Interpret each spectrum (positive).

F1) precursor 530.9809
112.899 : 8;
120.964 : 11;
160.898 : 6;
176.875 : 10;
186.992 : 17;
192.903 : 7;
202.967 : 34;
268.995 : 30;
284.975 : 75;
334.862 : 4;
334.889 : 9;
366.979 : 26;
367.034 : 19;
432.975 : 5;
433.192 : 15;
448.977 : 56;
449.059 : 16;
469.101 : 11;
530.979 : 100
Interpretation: Likely inorganic or metal-containing ion. Confidence 0.80. Elutes at 29 s.

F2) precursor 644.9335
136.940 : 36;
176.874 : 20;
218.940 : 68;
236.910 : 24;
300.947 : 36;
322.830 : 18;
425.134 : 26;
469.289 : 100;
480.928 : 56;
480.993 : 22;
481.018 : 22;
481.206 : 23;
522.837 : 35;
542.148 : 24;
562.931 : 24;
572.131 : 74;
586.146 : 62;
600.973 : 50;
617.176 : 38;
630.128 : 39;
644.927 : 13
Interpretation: Likely inorganic or metal-containing ion. This scan alone may not settle the call. Confidence 0.66. Elutes at 29 s.

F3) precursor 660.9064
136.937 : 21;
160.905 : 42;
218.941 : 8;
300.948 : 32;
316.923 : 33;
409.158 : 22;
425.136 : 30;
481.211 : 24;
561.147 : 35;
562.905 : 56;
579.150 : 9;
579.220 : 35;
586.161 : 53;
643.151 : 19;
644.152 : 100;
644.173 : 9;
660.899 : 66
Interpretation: Likely inorganic or metal-containing ion. This scan alone may not settle the call. Confidence 0.78. Elutes at 29 s.

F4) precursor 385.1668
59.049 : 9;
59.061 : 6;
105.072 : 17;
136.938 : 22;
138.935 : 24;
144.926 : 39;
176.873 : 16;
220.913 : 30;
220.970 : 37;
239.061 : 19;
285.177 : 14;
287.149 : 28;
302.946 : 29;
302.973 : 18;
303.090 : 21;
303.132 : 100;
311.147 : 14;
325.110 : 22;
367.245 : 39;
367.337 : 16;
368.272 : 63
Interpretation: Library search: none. Formula: undetermined. By mass alone: 59.061 C2H7N2+, 59.049 C3H7O+. Elutes at 31 s.

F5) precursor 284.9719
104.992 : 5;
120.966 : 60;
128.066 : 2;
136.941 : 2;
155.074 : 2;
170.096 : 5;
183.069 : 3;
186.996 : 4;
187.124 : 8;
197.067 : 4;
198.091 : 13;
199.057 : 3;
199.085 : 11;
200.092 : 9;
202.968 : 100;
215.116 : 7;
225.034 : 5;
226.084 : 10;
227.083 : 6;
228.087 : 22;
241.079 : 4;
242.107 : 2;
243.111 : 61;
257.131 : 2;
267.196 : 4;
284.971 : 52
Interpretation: Probably not a sample metabolite as such: salt cluster ion, C6H9O6Na3K+. Confidence 0.97. Elutes at 28 s.

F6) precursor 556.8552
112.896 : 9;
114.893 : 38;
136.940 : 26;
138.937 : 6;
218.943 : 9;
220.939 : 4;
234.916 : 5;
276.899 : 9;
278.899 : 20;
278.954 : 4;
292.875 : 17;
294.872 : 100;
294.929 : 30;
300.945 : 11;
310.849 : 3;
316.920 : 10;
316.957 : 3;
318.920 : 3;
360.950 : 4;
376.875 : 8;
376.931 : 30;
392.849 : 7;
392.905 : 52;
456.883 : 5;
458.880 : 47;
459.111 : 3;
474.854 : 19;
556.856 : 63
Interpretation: Likely inorganic or metal-containing ion. Confidence 0.80. Elutes at 25 s.

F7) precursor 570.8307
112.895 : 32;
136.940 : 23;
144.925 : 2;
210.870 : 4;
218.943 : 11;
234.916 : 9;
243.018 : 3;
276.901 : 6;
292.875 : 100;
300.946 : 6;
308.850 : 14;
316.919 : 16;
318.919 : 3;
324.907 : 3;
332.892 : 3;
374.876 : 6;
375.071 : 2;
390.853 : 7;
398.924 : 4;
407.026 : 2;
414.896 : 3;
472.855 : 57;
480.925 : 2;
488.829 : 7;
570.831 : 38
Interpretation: Likely inorganic or metal-containing ion. Confidence 0.80. Elutes at 26 s.

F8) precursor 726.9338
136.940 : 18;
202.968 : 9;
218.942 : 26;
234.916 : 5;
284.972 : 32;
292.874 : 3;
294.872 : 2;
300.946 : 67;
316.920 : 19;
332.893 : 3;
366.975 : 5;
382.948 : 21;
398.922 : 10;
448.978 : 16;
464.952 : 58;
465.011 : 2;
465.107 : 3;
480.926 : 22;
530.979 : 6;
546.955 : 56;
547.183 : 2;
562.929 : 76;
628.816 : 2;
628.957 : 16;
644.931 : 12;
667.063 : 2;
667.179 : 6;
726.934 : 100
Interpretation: Probably not a sample metabolite as such: salt cluster ion, C14H24O18PNa6K2+. Confidence 0.91. Elutes at 26 s.

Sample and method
Source: Homo sapiens
Preparation in this study: Serum lipid extraction.
Sample metadata: material: serum; method: LC-QTOF positive mode; clinical group: secondary progressive multiple sclerosis
Study: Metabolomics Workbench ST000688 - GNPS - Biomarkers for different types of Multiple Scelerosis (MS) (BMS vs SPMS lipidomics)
